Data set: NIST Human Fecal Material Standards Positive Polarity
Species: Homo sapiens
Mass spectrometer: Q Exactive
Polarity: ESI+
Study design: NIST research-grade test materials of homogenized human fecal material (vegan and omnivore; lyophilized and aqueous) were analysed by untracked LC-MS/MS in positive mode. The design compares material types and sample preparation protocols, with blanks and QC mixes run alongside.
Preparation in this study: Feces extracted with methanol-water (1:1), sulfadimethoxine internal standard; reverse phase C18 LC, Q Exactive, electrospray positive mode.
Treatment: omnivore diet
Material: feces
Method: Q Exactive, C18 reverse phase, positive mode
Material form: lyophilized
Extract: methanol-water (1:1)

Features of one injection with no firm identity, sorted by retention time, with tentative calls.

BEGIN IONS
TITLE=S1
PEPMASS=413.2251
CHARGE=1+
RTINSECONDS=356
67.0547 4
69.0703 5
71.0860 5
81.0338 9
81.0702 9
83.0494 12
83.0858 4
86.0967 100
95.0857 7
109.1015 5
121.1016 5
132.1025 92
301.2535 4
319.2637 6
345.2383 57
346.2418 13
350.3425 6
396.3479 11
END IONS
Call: Small ions: 132.1025 C6H14NO2+, 121.1016 C9H13+, 95.0857 C7H11+, 86.0967 C5H12N+, 83.0494 C5H7O+, 81.0702 C6H9+, 81.0338 C5H5O+, 69.0703 C5H9+. Commonly read as 86.0967 (leucine or isoleucine immonium), though other structures fit. Formula: undetermined. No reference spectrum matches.

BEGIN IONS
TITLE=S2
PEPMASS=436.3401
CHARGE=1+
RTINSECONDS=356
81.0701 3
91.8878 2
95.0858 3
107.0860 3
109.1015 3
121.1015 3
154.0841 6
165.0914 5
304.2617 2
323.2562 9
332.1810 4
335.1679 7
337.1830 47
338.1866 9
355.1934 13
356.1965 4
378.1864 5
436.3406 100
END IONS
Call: Best ion formula, uncertain: C24H47NNaO4+.

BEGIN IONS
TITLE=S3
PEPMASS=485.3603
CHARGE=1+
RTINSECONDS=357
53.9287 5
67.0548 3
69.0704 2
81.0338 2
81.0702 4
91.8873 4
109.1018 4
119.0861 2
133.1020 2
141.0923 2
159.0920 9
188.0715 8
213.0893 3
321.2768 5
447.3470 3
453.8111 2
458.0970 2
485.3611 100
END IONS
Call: Ion C29H50NaO4+, likely [M+Na]+ of C29H50O4; structure open. Likely class: Prenol lipids. Another ion of the same compound would help confirm this. Estimated probability 0.79.
Peaks:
- 67.0548 = C5H7+
- 69.0704 = C5H9+
- 81.0338 = C5H5O+
- 81.0702 = C6H9+
- 109.1018 = C8H13+
- 119.0861 = C9H11+
- 133.1020 = C10H13+
- 141.0923 = C8H13O2+
- 213.0893 = C12H14NaO2+
- 321.2768 = C19H38NaO2+ (C10H12O2 lost)
- 485.3611 = C29H50NaO4+ precursor

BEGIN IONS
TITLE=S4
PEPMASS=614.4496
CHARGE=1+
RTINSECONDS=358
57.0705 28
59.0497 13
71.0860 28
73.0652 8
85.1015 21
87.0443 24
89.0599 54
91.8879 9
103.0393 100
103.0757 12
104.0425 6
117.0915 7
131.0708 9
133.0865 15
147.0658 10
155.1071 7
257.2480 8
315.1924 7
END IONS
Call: Likely CCCCCCCCCCCCOCCOCCOCCOCCOCCOCCOCCOCCOCC(=O)O or a close isomer (C30H60O11, [M+NH4]+). Likely class: Carboxylic acids and derivatives. Estimated probability 0.72.
Peaks:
- 57.0705 = C4H9+
- 59.0497 = C3H7O+
- 71.0860 = C5H11+
- 73.0652 = C4H9O+
- 85.1015 = C6H13+
- 87.0443 = C4H7O2+
- 89.0599 = C4H9O2+
- 103.0393 = C4H7O3+
- 103.0757 = C5H11O2+
- 117.0915 = C6H13O2+
- 131.0708 = C6H11O3+
- 133.0865 = C6H13O3+
- 147.0658 = C6H11O4+
- 155.1071 = C9H15O2+
- 257.2480 = C16H33O2+
Possible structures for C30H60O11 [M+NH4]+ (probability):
- CCCCCCCCCCCCOCCOCCOCCOCCOCCOCCOCCOCCOCC(=O)O 0.72
- something else 0.28

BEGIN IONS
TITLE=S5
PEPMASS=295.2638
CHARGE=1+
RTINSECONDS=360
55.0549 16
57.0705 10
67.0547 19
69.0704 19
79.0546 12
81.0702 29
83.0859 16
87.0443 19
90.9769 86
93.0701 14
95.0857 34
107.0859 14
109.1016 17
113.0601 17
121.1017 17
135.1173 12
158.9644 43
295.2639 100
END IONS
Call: Ion formula C19H35O2+; adduct and structure open. Likely class: Fatty Acyls. Estimated probability 1.00.
Peaks:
- 55.0549 = C4H7+
- 57.0705 = C4H9+
- 67.0547 = C5H7+
- 69.0704 = C5H9+
- 79.0546 = C6H7+
- 81.0702 = C6H9+
- 83.0859 = C6H11+
- 87.0443 = C4H7O2+
- 93.0701 = C7H9+
- 95.0857 = C7H11+
- 107.0859 = C8H11+ (C11H24O2 lost)
- 109.1016 = C8H13+ (C11H22O2 lost)
- 113.0601 = C6H9O2+ (C13H26 lost)
- 121.1017 = C9H13+ (C10H22O2 lost)
- 135.1173 = C10H15+ (C9H20O2 lost)
- 295.2639 = C19H35O2+ precursor

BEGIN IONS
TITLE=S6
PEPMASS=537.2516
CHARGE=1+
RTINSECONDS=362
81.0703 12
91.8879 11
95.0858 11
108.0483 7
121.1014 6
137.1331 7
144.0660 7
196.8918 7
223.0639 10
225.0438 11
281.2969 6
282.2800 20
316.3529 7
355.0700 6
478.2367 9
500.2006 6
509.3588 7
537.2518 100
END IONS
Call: Small ions: 144.0660 C6H10NO3+, 137.1331 C10H17+, 121.1014 C9H13+, 95.0858 C7H11+, 81.0703 C6H9+. Formula: undetermined. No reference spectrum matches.

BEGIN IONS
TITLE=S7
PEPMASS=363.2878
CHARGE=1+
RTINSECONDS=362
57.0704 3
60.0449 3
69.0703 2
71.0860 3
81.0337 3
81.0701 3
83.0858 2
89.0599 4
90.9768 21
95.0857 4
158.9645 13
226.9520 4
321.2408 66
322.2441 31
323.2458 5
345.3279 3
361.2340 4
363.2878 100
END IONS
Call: Ion C21H40NaO3+, likely [M+Na]+ of C21H40O3; structure open. Likely class: Fatty Acyls. Estimated probability 0.71.
Peaks:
- 57.0704 = C4H9+
- 71.0860 = C5H11+
- 81.0337 = C5H5O+
- 81.0701 = C6H9+
- 95.0857 = C7H11+
- 321.2408 = C18H34NaO3+ (C3H6 lost)
- 363.2878 = C21H40NaO3+ precursor

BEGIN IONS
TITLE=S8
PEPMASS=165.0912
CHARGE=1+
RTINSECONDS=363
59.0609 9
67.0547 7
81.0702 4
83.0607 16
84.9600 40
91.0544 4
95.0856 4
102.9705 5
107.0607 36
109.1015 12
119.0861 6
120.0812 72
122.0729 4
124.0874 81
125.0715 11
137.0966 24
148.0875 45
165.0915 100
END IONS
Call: Precursor loses CO to 137.0966. Small ions: 148.0875 C8H10N3+, 137.0966 C9H13O+, 125.0715 C6H9N2O+, 124.0874 C6H10N3+, 120.0812 C8H10N+, 119.0861 C9H11+, 109.1015 C8H13+, 107.0607 C6H7N2+, 67.0547 C5H7+, 59.0609 C2H7N2+. Commonly read as 120.0812 (phenylalanine immonium), though other structures fit. Formula: undetermined. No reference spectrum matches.
